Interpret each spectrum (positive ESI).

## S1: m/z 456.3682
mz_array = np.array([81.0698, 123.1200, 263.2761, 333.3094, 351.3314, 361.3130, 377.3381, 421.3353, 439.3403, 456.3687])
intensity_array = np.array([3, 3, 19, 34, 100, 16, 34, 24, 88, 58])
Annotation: Best ion formula, uncertain: C26H50NO5+. This ion alone may not settle the call. Retention 239 s.

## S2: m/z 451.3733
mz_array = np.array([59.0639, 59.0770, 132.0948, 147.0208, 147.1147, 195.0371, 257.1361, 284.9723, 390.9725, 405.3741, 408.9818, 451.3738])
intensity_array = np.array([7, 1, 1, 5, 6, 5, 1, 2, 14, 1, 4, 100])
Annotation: Best ion formula, uncertain: C26H52NaO4+. This ion alone may not settle the call. Retention 277 s.

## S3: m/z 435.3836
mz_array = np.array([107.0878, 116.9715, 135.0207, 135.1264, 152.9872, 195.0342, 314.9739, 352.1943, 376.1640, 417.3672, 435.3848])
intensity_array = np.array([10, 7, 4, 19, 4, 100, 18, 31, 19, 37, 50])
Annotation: Best ion formula, uncertain: C28H51O3+. This scan alone may not settle the call. Retention 242 s.

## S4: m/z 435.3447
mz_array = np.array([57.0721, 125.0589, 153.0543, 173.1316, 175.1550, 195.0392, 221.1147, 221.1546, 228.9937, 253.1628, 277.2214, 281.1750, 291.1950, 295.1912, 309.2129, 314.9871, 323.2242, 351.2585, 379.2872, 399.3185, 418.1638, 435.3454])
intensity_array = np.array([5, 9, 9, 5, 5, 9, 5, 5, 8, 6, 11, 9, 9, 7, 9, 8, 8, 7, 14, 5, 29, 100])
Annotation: Best ion formula, uncertain: C27H47O4+. This scan alone may not settle the call. Retention 271 s.

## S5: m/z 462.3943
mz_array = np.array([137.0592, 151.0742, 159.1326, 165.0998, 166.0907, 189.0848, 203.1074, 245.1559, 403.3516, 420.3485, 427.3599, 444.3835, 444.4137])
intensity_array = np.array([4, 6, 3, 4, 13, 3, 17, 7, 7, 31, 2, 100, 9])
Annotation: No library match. Formula candidates: C29H52NO3+ 0.96. If right, neutral C29H51NO3, [M+H]+. Assuming C29H52NO3+: peaks explained: 444.3835 C29H50NO2+, 420.3485 C26H46NO3+, 203.1074 C13H15O2+. Neutral losses: H2O to 444.3835, C3H6 to 420.3485. Retention 259 s.

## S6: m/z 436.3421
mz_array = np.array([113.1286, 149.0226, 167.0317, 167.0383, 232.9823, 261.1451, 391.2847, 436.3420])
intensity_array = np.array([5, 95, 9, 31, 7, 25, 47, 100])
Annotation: Best ion formula, uncertain: C26H46NO4+. Likely class: Benzene and substituted derivatives. This scan alone may not settle the call. Estimated probability 0.69. Retention 244 s.
Fragment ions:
149.0226 C8H5O3+
391.2847 C24H39O4+ (C2H7N lost)
436.3420 C26H46NO4+ (precursor)
Chance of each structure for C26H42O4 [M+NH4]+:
Diisononyl phthalate, CC(C)CCCCCCOC(=O)c1ccccc1C(=O)OCCCCCCC(C)C (0.29)
something else (0.71)

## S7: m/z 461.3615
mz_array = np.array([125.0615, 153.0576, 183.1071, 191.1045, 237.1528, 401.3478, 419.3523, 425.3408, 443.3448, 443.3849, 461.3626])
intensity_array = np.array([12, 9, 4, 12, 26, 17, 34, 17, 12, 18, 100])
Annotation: Best ion formula, uncertain: C29H49O4+. Retention 248 s.

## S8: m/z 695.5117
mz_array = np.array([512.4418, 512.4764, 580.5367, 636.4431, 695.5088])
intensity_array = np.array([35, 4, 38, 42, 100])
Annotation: Best ion formula, uncertain: C37H73N2NaO6P+. This scan alone may not settle the call. Retention 272 s.

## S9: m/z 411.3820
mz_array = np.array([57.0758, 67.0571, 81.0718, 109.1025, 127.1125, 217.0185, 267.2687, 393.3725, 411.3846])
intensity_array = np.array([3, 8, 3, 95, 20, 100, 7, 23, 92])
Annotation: Best ion formula, uncertain: C26H51O3+. Retention 273 s.

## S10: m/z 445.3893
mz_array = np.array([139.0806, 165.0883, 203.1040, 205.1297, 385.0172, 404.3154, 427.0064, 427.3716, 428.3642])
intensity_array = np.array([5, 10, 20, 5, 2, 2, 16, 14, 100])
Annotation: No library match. Formula candidates: C27H49N4O+ 0.74. If right, neutral C27H48N4O, [M+H]+. Neutral losses: NH3 to 428.3642. Retention 258 s.

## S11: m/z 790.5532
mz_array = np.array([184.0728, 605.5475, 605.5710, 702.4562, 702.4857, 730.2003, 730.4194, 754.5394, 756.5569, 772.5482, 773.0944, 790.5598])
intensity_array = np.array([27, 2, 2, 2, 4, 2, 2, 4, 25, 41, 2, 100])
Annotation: Best ion formula, uncertain: C42H81NO10P+. Estimated probability 0.69. Retention 265 s.
Fragment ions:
184.0728 C5H15NO4P+
702.4857 C41H69NO6P+ (CH12O4 lost)
754.5394 C42H77NO8P+ (2 H2O lost)
772.5482 C42H79NO9P+ (H2O lost)
790.5598 C42H81NO10P+ (precursor)

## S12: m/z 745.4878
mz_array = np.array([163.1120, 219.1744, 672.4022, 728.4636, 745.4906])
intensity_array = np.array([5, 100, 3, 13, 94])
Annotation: [M+NH4]+ of C44H61N3O6; best candidate, uncertain: CC(C)(C)c1cc(Cn2c(=O)n(Cc3cc(C(C)(C)C)c(O)c(C(C)(C)C)c3)c(=O)n(Cc3cc(C(C)(C)C)c(O)c(C(C)(C)C)c3)c2=O)ccc1O. Likely class: Benzene and substituted derivatives. Estimated probability 0.67. Retention 251 s.
Fragment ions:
163.1120 C11H15O+
219.1744 C15H23O+
728.4636 C44H62N3O6+ (NH3 lost)
745.4906 C44H65N4O6+ (precursor)
Chance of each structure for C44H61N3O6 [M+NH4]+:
CC(C)(C)c1cc(Cn2c(=O)n(Cc3cc(C(C)(C)C)c(O)c(C(C)(C)C)c3)c(=O)n(Cc3cc(C(C)(C)C)c(O)c(C(C)(C)C)c3)c2=O)ccc1O (0.67)
something else (0.33)

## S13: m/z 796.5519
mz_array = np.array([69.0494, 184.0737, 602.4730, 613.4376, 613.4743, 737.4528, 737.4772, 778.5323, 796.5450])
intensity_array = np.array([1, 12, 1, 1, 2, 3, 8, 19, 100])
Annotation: Best ion formula, uncertain: C44H79NO9P+. Estimated probability 0.58. Retention 255 s.
Fragment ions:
184.0737 C5H15NO4P+
602.4730 C37H65NO3P+ (C7H14O6 lost)
613.4743 C39H66O3P+ (C5H13NO6 lost)
737.4772 C41H70O9P+ (C3H9N lost)
796.5450 C44H79NO9P+ (precursor)

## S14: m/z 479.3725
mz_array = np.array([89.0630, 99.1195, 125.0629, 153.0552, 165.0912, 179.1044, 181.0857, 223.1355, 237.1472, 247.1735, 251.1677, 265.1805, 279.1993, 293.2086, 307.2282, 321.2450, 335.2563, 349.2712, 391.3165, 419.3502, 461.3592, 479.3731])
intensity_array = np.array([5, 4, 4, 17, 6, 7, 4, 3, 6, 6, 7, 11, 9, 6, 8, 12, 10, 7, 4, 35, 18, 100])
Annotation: The ion is C29H51O5+. This scan alone may not settle the call. Retention 248 s.

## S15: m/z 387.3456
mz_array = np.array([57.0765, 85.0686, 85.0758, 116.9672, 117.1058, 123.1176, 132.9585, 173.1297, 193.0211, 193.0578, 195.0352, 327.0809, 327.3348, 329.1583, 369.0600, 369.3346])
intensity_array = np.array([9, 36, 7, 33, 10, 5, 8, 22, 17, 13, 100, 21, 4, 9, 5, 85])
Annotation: C23H47O4+; most likely C23H46O4 as [M+H]+. No structure assigned. Much of the strong signal is not assigned to this ion. Retention 241 s.

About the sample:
Study organism: Homo sapiens/Rattus norvegicus
Method: QTOF positive mode
Title: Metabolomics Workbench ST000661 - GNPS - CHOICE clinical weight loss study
